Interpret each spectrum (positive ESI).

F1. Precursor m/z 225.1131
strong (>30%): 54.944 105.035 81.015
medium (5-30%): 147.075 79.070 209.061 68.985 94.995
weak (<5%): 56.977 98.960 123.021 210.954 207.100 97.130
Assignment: Ion formula probably C12H17O4+. A better scan would help confirm this. Observed at 1 s.

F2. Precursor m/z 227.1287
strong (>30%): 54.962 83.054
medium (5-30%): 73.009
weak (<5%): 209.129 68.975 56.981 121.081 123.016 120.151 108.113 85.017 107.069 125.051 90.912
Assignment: Ion formula probably C12H19O4+. A better scan would help confirm this. Some main peaks are unassigned, so the spectrum may be mixed. Observed at 1 s.

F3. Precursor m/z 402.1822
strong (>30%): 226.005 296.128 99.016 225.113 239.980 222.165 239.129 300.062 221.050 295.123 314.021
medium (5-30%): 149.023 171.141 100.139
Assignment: Ion formula probably C21H25FN3O4+. (p = 0.66). Observed at 1 s.
Structure candidates for C21H24FN3O4 [M+H]+, most likely first: 0.24 moxifloxacin, COc1c(N2CC3CCCNC3C2)c(F)cc2c(=O)c(C(=O)O)cn(C3CC3)c12; 0.76 something else
Annotated peaks: 149.023 C8H5O3+; 222.165 C14H21FN+ (loss of C7H4N2O4); 239.129 C16H17NO+•; 295.123 C18H16FN2O+ (loss of C3H9NO3)

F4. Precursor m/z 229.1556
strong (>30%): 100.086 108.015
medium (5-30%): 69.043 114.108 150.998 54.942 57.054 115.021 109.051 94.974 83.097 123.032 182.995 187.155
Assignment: Ion formula probably C11H21N2O3+. A better scan would help confirm this. Some main peaks are unassigned, so the spectrum may be mixed. Observed at 1 s.

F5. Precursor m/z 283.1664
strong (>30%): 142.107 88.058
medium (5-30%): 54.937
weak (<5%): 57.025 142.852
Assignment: Ion formula probably C14H23N2O4+. A better scan would help confirm this. Some main peaks are unassigned, so the spectrum may be mixed. Observed at 2 s.

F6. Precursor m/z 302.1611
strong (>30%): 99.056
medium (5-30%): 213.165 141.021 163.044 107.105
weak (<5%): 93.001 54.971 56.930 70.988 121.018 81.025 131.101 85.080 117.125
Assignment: Ion formula probably C14H24NO6+. A better scan would help confirm this. Some main peaks are unassigned, so the spectrum may be mixed. Observed at 2 s.

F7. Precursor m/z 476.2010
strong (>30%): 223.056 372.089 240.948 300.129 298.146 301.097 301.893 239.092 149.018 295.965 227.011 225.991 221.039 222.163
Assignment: Formula: undetermined. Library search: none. Observed at 2 s.

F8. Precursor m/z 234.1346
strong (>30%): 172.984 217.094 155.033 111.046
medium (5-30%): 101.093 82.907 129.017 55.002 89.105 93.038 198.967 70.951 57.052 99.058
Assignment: Ion formula probably C10H20NO5+. A better scan would help confirm this. Some main peaks are unassigned, so the spectrum may be mixed. Observed at 2 s.

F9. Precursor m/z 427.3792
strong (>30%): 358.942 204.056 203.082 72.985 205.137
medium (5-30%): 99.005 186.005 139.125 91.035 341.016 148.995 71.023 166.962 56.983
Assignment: Ion formula probably C26H51O4+. A better scan would help confirm this. Some main peaks are unassigned, so the spectrum may be mixed. Observed at 2 s.

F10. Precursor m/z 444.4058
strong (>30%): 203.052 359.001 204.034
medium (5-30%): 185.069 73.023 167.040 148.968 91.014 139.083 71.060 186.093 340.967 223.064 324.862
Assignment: Ion formula probably C26H54NO4+. A better scan would help confirm this. Some main peaks are unassigned, so the spectrum may be mixed. Observed at 2 s.

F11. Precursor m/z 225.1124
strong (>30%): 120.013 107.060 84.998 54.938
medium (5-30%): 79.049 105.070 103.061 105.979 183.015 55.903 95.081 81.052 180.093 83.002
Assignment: Ion formula C12H17O4+; adduct and structure open. A better scan would help confirm this. Some main peaks are unassigned, so the spectrum may be mixed. Observed at 2 s.

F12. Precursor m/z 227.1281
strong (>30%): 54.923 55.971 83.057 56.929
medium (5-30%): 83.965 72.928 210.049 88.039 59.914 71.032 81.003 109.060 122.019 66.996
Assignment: Ion formula C12H19O4+; adduct and structure open. A better scan would help confirm this. Some main peaks are unassigned, so the spectrum may be mixed. Observed at 2 s.

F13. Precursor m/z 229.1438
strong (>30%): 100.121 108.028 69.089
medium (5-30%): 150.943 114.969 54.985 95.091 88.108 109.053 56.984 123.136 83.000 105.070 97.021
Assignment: Ion formula probably C12H21O4+. Another ion of the same compound would help confirm this. Some main peaks are unassigned, so the spectrum may be mixed. Observed at 2 s.

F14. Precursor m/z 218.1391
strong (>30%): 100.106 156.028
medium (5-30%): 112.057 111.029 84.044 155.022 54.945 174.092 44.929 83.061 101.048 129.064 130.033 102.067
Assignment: Ion formula probably C10H20NO4+. A better scan would help confirm this. Some main peaks are unassigned, so the spectrum may be mixed. Observed at 2 s.

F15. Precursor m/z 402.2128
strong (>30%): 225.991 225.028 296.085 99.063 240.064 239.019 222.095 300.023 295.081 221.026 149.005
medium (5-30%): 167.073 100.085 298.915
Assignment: Likely siloxane background ion. A better scan would help confirm this. (p = 0.93). Observed at 2 s.

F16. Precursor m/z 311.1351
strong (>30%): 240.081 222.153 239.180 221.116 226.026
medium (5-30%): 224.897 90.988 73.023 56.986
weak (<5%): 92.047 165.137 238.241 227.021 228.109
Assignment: Likely siloxane background ion. A better scan would help confirm this. (p = 0.93). Observed at 3 s.

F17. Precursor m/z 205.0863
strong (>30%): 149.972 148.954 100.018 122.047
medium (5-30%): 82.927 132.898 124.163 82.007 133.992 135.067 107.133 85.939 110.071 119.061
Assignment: Formula: undetermined. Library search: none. Observed at 3 s.

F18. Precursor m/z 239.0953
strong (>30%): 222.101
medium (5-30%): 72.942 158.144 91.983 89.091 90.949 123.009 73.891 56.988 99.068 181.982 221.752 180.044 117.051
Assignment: Formula: undetermined. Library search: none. Observed at 3 s.

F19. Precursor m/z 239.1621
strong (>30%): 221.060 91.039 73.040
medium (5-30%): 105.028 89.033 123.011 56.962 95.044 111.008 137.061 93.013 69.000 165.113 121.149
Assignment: Formula: undetermined. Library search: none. Observed at 3 s.

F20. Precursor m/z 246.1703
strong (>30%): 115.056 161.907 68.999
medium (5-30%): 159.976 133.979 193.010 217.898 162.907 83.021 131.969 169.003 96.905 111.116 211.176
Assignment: Ion formula probably C12H24NO4+. Some main peaks are unassigned, so the spectrum may be mixed. Observed at 3 s.

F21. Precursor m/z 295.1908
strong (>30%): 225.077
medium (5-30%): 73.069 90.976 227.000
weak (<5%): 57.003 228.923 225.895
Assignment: Likely siloxane background ion. A better scan would help confirm this. (p = 0.88). Observed at 3 s.

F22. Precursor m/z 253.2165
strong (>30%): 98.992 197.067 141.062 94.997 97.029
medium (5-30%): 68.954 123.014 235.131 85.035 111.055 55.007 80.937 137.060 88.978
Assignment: Formula: undetermined. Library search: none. Observed at 3 s.

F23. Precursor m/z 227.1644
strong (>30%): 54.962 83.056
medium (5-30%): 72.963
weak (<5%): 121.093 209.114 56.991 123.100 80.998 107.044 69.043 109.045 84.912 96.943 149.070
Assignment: Ion formula C13H23O3+; adduct and structure open. A better scan would help confirm this. Some main peaks are unassigned, so the spectrum may be mixed. Observed at 3 s.

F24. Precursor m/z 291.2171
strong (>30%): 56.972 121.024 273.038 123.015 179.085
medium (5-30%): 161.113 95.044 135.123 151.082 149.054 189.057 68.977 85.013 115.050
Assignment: Formula: undetermined. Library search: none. Observed at 3 s.

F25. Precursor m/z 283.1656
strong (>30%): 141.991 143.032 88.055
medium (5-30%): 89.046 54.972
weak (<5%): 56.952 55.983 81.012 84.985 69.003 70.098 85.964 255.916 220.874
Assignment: Ion formula probably C14H23N2O4+. A better scan would help confirm this. Some main peaks are unassigned, so the spectrum may be mixed. Observed at 3 s.

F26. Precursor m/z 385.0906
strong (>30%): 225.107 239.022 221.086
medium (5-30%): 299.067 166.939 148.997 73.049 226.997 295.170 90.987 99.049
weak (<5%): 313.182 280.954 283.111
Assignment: Likely siloxane background ion. A better scan would help confirm this. (p = 0.93). Observed at 4 s.

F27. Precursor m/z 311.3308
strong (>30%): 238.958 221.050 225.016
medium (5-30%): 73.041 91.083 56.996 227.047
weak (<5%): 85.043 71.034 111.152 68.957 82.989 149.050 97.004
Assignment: Likely siloxane background ion. A better scan would help confirm this. (p = 0.93). Observed at 4 s.

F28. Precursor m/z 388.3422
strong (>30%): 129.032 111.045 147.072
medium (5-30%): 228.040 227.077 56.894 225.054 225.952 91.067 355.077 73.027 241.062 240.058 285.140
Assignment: Ion formula probably C22H46NO4+. Observed at 4 s.

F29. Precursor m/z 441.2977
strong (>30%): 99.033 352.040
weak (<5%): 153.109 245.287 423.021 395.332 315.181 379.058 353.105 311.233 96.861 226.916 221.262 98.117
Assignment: Ion formula probably C26H42NaO4+. Another ion of the same compound would help confirm this. Some main peaks are unassigned, so the spectrum may be mixed. Observed at 4 s.

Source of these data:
Organism: Homo sapiens
Acquired on: Orbitrap Eclipse
Method: MS/MS in quadrupole linear ion trap
Material: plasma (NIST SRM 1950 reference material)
Title: Maximizing MS/MS Acquisition for Lipidomics Using Capillary Separation and Orbitrap Tribrid Mass Spectrometer
Tags: lipidomics, nanoLC, tribrid instrument
Repository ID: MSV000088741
